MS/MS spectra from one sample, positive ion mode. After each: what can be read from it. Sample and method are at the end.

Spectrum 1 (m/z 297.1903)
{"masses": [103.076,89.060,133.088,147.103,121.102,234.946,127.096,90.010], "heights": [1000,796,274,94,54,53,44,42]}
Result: Tentatively hexaethylene glycol monomethyl ether, COCCOCCOCCOCCOCCOCCO or a related isomer (C13H28O7, [M+H]+). Likely class: Organooxygen compounds. Eluted at 0.1 min.
Candidates for C13H28O7 [M+H]+, with the chance of each: hexaethylene glycol monomethyl ether, COCCOCCOCCOCCOCCOCCO (0.44); not listed (0.56)
Annotated peaks: 89.060 = C4H9O2+; 103.076 = C5H11O2+ loss of C8H18O5; 121.102 = C9H13+ loss of C4H16O7; 147.103 = C7H15O3+ loss of C6H14O4

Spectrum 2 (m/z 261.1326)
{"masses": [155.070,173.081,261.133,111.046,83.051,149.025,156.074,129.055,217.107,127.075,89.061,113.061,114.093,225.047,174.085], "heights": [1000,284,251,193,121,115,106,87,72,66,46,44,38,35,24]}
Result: Reads as magnesium adduct ion (MgC12H19N3O2+). Eluted at 0.1 min.

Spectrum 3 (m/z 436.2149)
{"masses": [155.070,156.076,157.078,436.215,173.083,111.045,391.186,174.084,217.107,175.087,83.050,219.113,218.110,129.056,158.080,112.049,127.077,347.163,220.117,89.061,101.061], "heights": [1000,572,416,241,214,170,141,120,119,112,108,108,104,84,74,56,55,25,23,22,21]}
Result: Reads as magnesium adduct ion (MgC16H34N3O9+). Eluted at 0.1 min.

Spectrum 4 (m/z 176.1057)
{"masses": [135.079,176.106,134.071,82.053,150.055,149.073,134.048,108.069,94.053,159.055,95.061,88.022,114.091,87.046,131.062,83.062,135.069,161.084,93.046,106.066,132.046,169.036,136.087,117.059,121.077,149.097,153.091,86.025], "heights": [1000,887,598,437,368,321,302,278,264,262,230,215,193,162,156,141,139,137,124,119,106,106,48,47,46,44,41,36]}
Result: Ion formula probably C11H14NO+. A better scan would help confirm this. Eluted at 0.1 min.

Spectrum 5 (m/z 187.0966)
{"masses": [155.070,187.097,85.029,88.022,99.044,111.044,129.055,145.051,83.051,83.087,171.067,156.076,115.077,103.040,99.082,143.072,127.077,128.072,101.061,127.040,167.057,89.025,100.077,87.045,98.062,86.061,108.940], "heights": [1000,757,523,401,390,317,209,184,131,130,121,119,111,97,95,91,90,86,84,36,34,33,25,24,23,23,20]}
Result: Likely formula C9H14O4 ([M+H]+, ion C9H15O4+). Eluted at 0.1 min.
Candidates for C9H14O4 [M+H]+, with the chance of each: 4-(1-methoxyethoxy)-2,5-dimethylfuran-3-one, COC(C)OC1=C(C)OC(C)C1=O (0.16); not listed (0.84)
Annotated peaks: 83.051 = C5H7O+ loss of C4H8O3; 83.087 = C6H11+ loss of C3H4O4; 85.029 = C4H5O2+ loss of C5H10O2; 99.044 = C5H7O2+ loss of C4H8O2; 99.082 = C6H11O+ loss of C3H4O3; 101.061 = C5H9O2+ loss of C4H6O2; 103.040 = C4H7O3+ loss of C5H8O; 111.044 = C6H7O2+ loss of C3H8O2; 115.077 = C6H11O2+ loss of C3H4O2; 127.077 = C7H11O2+ loss of C2H4O2; 129.055 = C6H9O3+ loss of C3H6O; 143.072 = C7H11O3+ loss of C2H4O; 145.051 = C6H9O4+ loss of C3H6; 171.067 = C8H11O4+ loss of CH4; 187.097 = C9H15O4+ (precursor)

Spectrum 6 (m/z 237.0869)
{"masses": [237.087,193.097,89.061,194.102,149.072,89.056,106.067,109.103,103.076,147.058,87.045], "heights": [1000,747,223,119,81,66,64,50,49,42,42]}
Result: Tentative formulas, best first: C11H13N2O4+ (76% of fragment height). The first would be C11H12N2O4 as [M+H]+. Under C11H13N2O4+: assigned ions: 193.097 C10H13N2O2+, 149.072 C8H9N2O+, 109.103 C8H13+, 106.067 C7H8N+, 89.061 C4H9O2+, 87.045 C4H7O2+. Precursor loses CO2 to 193.097. Eluted at 0.1 min.

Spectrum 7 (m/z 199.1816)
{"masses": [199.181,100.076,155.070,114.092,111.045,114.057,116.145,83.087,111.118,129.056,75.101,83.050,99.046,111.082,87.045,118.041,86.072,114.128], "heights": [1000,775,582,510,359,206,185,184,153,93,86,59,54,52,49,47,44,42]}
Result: Ion formula probably C11H23N2O+. A better scan would help confirm this. Eluted at 0.1 min.
Annotated peaks: 83.050 = C5H7O+ loss of C6H16N2; 83.087 = C6H11+ loss of C5H12N2O; 100.076 = C5H10NO+ loss of C6H13N; 111.082 = C7H11O+ loss of C4H12N2; 111.118 = C8H15+ loss of C3H8N2O; 114.092 = C6H12NO+ loss of C5H11N; 114.128 = C7H16N+ loss of C4H7NO; 116.145 = C7H18N+ loss of C4H5NO; 199.181 = C11H23N2O+ (precursor)

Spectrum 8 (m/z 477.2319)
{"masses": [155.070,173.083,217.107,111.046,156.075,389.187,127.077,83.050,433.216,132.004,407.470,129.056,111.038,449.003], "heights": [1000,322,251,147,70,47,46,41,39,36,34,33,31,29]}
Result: Likely formula C22H36O11 ([M+H]+, ion C22H37O11+). Eluted at 0.1 min.
Candidates for C22H36O11 [M+H]+, with the chance of each: O=C1CCCCC(=O)OCCOCCOC(=O)CCCCC(=O)OCCOCCOCCO1 (in silico) (0.20); not listed (0.80)
Annotated peaks: 83.050 = C5H7O+; 111.046 = C6H7O2+; 127.077 = C7H11O2+; 217.107 = C10H17O5+

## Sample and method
Organism or sample type: Homo sapiens
Acquired on: Q Exactive
Study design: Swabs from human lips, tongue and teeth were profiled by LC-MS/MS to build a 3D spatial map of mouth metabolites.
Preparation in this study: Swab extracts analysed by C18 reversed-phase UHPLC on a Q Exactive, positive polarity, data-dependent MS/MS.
Material: mouth swab
Method: C18 RP-UHPLC, Q Exactive, positive mode
Title: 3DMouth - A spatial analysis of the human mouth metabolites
Tags: Human, Swab, Mouth, Teeth
Repository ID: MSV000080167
